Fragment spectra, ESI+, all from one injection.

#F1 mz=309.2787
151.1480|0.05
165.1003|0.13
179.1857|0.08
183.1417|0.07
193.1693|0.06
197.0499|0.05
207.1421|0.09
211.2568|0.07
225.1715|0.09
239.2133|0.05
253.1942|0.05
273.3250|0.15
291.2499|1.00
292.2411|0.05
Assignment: Best ion formula, uncertain: C20H37O2+. Much of the strong signal is not assigned to this ion. RT 27.7 min.

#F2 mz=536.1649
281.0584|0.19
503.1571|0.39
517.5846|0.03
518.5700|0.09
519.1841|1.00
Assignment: Reads as siloxane background ion. A better scan would help confirm this. (p = 0.93). RT 27.9 min.

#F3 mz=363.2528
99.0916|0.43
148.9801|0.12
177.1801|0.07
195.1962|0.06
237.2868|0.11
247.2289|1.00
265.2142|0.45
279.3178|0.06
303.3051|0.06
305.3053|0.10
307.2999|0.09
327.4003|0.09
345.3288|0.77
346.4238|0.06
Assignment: Composition C22H35O4+; not identified further. A better scan would help confirm this. RT 28.0 min.

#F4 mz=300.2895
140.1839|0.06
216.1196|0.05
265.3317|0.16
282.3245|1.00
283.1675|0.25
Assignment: Composition C18H38NO2+; not identified further. RT 28.0 min.

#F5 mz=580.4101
412.2948|0.04
440.2896|0.11 "C26H38N3O3+ loss of C9H16O"
496.3513|1.00 "C30H46N3O3+ loss of C5H8O"
580.4091|0.16 "C35H54N3O4+ precursor"
Assignment: Best ion formula, uncertain: C35H54N3O4+. (p = 0.64). RT 28.1 min.

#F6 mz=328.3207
97.1011|0.11 "C7H13+"
184.1682|0.05 "C11H22NO+ loss of C9H20O"
198.1845|0.05 "C12H24NO+ loss of C8H18O"
212.1992|0.05 "C13H26NO+ loss of C7H16O"
215.1301|0.05
226.2154|0.05 "C14H28NO+ loss of C6H14O"
254.2471|0.05 "C16H32NO+ loss of C4H10O"
267.2674|0.31 "C18H35O+ loss of C2H7NO"
268.2988|0.06 "C18H38N+ loss of C2H4O2"
282.3145|0.06 "C19H40N+ loss of CH2O2"
286.3099|0.13 "C18H40NO+ loss of C2H2O"
300.3254|0.07 "C19H42NO+ loss of CO"
310.3096|1.00 "C20H40NO+ loss of H2O"
328.3218|0.37 "C20H42NO2+ precursor"
Assignment: Tentatively NAE 18:0, CCCCCCCCCCCCCCCCCC(=O)NCCO or a related isomer (C20H41NO2, [M+H]+). (p = 0.56). RT 28.1 min.
Ranked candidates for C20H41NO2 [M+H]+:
  NAE 18:0, CCCCCCCCCCCCCCCCCC(=O)NCCO: 0.17
  N-(hydroxymethyl)-N-methyloctadecanamide, CCCCCCCCCCCCCCCCCC(=O)N(C)CO: 0.07
  something else: 0.76

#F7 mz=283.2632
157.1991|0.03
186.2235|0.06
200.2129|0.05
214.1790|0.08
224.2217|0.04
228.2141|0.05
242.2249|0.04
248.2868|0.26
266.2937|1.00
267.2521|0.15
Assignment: Composition C18H35O2+; not identified further. A better scan would help confirm this. Much of the strong signal is not assigned to this ion. RT 28.2 min.

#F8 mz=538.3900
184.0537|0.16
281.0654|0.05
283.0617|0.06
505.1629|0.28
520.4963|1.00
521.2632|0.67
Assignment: Best ion formula, uncertain: C27H57NO7P+. A better scan would help confirm this. Much of the strong signal is not assigned to this ion. RT 28.3 min.

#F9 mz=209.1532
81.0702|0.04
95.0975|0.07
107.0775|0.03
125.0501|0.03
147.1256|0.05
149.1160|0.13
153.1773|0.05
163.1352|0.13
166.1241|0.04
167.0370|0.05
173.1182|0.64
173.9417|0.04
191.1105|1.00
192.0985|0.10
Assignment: Best ion formula, uncertain: C13H21O2+. Much of the strong signal is not assigned to this ion. RT 28.5 min.

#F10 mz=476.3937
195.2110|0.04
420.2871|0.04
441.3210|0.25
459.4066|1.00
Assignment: Best ion formula, uncertain: C26H54NO6+. A better scan would help confirm this. Much of the strong signal is not assigned to this ion. RT 28.7 min.

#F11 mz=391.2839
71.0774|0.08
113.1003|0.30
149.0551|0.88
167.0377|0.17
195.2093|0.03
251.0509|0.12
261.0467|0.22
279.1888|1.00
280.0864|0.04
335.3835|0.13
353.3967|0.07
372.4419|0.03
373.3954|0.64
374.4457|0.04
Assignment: Best ion formula, uncertain: C24H39O4+. Much of the strong signal is not assigned to this ion. RT 28.7 min.

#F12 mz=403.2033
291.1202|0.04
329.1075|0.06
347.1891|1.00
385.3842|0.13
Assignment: Ranked ion formulas (unconfirmed): C22H31N2O3S+ 0.08. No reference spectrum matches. RT 28.9 min.

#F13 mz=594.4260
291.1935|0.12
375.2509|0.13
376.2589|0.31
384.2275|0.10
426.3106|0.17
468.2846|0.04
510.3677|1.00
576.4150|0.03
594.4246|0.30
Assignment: Ranked ion formulas (unconfirmed): C34H61NO5P+ 0.42; C36H56N3O4+ 0.09. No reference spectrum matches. RT 28.9 min.

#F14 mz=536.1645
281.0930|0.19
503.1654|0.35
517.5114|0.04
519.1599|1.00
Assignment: Reads as siloxane background ion. A better scan would help confirm this. (p = 0.93). RT 29.0 min.

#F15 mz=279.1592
149.0229|1.00 "C8H5O3+ loss of C8H18O"
Assignment: Tentatively Dibutyl phthalate, CCCCOC(=O)c1ccccc1C(=O)OCCCC or a related isomer (C16H22O4, [M+H]+). (p = 0.52). RT 29.1 min.
Ranked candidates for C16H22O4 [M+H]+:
  Dibutyl phthalate, CCCCOC(=O)c1ccccc1C(=O)OCCCC: 0.52
  Diisobutyl phthalate, CC(C)COC(=O)c1ccccc1C(=O)OCC(C)C: 0.07
  MEHP, CCCCC(CC)COC(=O)c1ccccc1C(=O)O: 0.05
  something else: 0.36

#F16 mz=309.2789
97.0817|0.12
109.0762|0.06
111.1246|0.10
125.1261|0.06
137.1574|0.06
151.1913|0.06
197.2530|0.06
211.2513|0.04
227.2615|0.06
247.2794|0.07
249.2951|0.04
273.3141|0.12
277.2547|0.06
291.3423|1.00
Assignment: Composition C20H37O2+; not identified further. A better scan would help confirm this. Much of the strong signal is not assigned to this ion. RT 29.2 min.

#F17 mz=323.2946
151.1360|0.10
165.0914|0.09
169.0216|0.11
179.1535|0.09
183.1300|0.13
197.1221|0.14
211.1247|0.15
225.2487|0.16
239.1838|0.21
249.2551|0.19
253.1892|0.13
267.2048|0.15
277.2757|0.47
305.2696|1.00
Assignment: Composition C21H39O2+; not identified further. A better scan would help confirm this. Much of the strong signal is not assigned to this ion. RT 29.3 min.

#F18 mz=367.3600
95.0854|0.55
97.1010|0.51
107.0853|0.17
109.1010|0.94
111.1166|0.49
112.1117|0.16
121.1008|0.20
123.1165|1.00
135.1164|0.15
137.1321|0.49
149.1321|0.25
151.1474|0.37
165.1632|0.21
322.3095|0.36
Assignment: Fragments with one fitting formula: 165.1632 C12H21+, 151.1474 C11H19+, 149.1321 C11H17+, 137.1321 C10H17+, 135.1164 C10H15+, 123.1165 C9H15+, 121.1008 C9H13+, 112.1117 C7H14N+, 111.1166 C8H15+, 109.1010 C8H13+, 107.0853 C8H11+, 97.1010 C7H13+, 95.0854 C7H11+. No formula scored well. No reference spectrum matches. RT 29.4 min.

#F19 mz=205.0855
107.0851|0.25 "C8H11+ loss of C4H2O3"
109.1009|0.26
121.1008|0.65 "C9H13+ loss of C3O3"
135.0799|0.67 "C9H11O+ loss of C3H2O2"
135.1167|0.43
149.0588|0.20 "C9H9O2+ loss of C3H4O"
149.0956|0.36 "C10H13O+ loss of C2O2"
149.1319|0.67
159.1165|0.29
163.1110|0.34
177.0906|0.33 "C11H13O2+ loss of CO"
177.1261|0.45
187.1116|0.25
205.0875|1.00 "C12H13O3+ precursor"
Assignment: Composition C12H13O3+; not identified further. (p = 0.94). RT 29.5 min.

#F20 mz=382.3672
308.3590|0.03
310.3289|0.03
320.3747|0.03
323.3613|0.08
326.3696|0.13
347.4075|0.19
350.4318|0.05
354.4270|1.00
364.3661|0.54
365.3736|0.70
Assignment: Best ion formula, uncertain: C24H48NO2+. Much of the strong signal is not assigned to this ion. RT 29.6 min.

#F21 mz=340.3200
268.3034|0.04
281.2820|0.04
295.3305|0.09
298.3216|1.00
304.2086|0.03
312.2710|0.04
322.2643|0.25
323.2956|0.08 "C21H39O2+ loss of NH3"
340.3214|0.56 "C21H42NO2+ precursor"
Assignment: Best ion formula, uncertain: C21H42NO2+. (p = 0.79). RT 29.7 min.

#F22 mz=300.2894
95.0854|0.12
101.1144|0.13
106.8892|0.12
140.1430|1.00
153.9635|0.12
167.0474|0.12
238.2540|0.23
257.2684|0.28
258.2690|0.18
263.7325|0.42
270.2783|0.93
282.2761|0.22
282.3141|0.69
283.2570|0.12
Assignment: Best ion formula, uncertain: C18H38NO2+. RT 30.0 min.

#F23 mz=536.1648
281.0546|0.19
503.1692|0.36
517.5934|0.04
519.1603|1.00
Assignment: Reads as siloxane background ion. A better scan would help confirm this. (p = 0.93). RT 30.1 min.

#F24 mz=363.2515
109.1009|0.03
123.1166|0.03
138.9999|0.24 "C4H4NaO4+"
149.0229|0.11
251.1248|0.70 "C12H20NaO4+ loss of C8H16"
251.1971|0.20 "C14H28NaO2+ loss of C6H8O2"
363.2497|1.00 "C20H36NaO4+ precursor"
Assignment: [M+Na]+ of C20H36O4; probably Bis(2-ethylhexyl), CCCCC(CC)COC(=O)C=CC(=O)OCC(CC)CCCC or a near isomer. (p = 0.76). RT 30.1 min.
Ranked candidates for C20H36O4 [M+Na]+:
  Bis(2-ethylhexyl), CCCCC(CC)COC(=O)C=CC(=O)OCC(CC)CCCC: 0.38
  2-Butenedioic acid (2Z)-, dioctyl ester, CCCCCCCCOC(=O)C=CC(=O)OCCCCCCCC: 0.07
  bis(6-methylheptyl) (Z)-but-2-enedioate, CC(C)CCCCCOC(=O)C=CC(=O)OCCCCCC(C)C: 0.03
  something else: 0.52

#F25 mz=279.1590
149.0230|1.00 "C8H5O3+ loss of C8H18O"
Assignment: Tentatively Dibutyl phthalate, CCCCOC(=O)c1ccccc1C(=O)OCCCC or a related isomer (C16H22O4, [M+H]+). Likely class: Benzene and substituted derivatives. (p = 0.52). RT 30.2 min.
Ranked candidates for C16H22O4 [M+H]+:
  Dibutyl phthalate, CCCCOC(=O)c1ccccc1C(=O)OCCCC: 0.52
  Diisobutyl phthalate, CC(C)COC(=O)c1ccccc1C(=O)OCC(C)C: 0.07
  MEHP, CCCCC(CC)COC(=O)c1ccccc1C(=O)O: 0.05
  something else: 0.36

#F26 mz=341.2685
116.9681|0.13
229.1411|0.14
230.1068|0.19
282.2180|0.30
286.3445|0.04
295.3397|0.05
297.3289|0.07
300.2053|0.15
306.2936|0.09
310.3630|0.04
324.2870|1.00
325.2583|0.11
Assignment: Best ion formula, uncertain: C20H37O4+. This ion alone may not settle the call. Much of the strong signal is not assigned to this ion. RT 30.3 min.

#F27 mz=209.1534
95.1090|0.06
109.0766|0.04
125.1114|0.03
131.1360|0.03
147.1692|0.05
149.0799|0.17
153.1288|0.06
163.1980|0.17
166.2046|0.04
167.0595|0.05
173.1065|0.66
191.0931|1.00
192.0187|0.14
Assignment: Composition C13H21O2+; not identified further. A better scan would help confirm this. Much of the strong signal is not assigned to this ion. RT 30.5 min.

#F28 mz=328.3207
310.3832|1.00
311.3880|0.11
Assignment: Composition C20H42NO2+; not identified further. Much of the strong signal is not assigned to this ion. RT 30.5 min.

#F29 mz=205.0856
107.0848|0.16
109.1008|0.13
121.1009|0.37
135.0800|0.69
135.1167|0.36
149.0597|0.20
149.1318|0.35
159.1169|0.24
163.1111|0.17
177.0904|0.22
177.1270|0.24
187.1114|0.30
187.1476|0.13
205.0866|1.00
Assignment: Composition C12H13O3+; not identified further. RT 30.6 min.

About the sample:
Organism: Homo sapiens
MS platform: LTQ Orbitrap Velos
Preparation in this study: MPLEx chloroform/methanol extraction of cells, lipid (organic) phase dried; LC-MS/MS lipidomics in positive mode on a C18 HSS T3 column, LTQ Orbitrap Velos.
Time: 12 h
Material: primary lung fibroblasts
Treatment: icMERS-CoV infection
Method: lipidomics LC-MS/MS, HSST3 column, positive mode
Study: Primary human fibroblasts Lipidome response to an icMERS coronavirus (GNPS)
MassIVE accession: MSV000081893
